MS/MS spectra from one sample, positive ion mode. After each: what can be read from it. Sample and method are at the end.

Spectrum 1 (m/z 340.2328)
(58.0655,0.017) (C3H8N+), (59.0496,0.035) (C3H7O+), (79.0543,0.007), (80.9479,0.012), (81.0699,0.018) (C6H9+)
(84.0445,0.046) (C4H6NO+), (87.0441,0.212) (C4H7O2+), (89.0597,0.283) (C4H9O2+), (90.0630,0.007), (98.9754,0.008)
(102.0546,0.006), (103.0390,0.027) (C4H7O3+), (103.0753,0.030) (C5H11O2+), (107.0701,0.014) (C4H11O3+), (116.9856,0.016)
(119.0703,0.007), (121.0857,0.008), (128.0705,0.023) (C6H10NO2+), (129.0545,0.014) (C6H9O3+), (131.0702,0.083) (C6H11O3+)
(133.0859,0.181), (134.9965,0.014), (163.0964,0.008), (172.0970,0.012) (C8H14NO3+), (175.0962,0.055) (C8H15O4+)
(177.1122,0.033), (207.1224,0.020) (C9H19O5+), (209.1386,0.022) (C9H21O5+), (219.1226,0.008), (221.1384,0.007)
(237.0263,0.015), (295.1746,0.018) (C13H27O7+ loss of C2H7N), (312.8763,0.039), (313.1857,0.013), (322.8904,0.006)
(340.2332,1.000) (C15H34NO7+ (precursor))
Tentative composition C15H34NO7+. Another ion of the same compound would help confirm this. RT = 2.5 min

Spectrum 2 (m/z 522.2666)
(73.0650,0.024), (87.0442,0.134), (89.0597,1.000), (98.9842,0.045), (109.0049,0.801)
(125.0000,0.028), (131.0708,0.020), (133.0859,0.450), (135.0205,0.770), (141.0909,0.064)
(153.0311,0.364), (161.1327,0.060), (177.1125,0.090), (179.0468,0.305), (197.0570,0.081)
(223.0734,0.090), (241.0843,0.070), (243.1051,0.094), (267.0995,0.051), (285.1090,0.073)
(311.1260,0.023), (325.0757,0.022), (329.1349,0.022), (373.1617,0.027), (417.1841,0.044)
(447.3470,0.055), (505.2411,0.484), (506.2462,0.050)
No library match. Formula candidates: C25H41NNaO9+ (score 0.38, explains 95%). Losses from the precursor: NH3 to 505.2411. By mass alone: 161.1327 C12H17+, 141.0909 C8H13O2+, 89.0597 C4H9O2+, 87.0442 C4H7O2+. RT = 2.5 min

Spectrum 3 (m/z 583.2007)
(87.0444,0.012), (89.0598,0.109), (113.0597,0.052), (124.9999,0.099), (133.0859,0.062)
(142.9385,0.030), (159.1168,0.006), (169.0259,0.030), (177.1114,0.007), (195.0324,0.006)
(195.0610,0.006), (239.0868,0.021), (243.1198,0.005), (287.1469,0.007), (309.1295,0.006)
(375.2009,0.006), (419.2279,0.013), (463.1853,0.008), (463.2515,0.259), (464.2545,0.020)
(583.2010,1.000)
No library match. No confident formula. By mass alone: 113.0597 C6H9O2+, 89.0598 C4H9O2+. RT = 2.5 min

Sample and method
Mass spectrometer: Q Exactive
Study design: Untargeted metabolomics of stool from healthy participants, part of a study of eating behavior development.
Method: C18 RP-UHPLC, Q Exactive, positive mode
Run type: blank
Title: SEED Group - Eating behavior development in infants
Tags: Metabolomics
MassIVE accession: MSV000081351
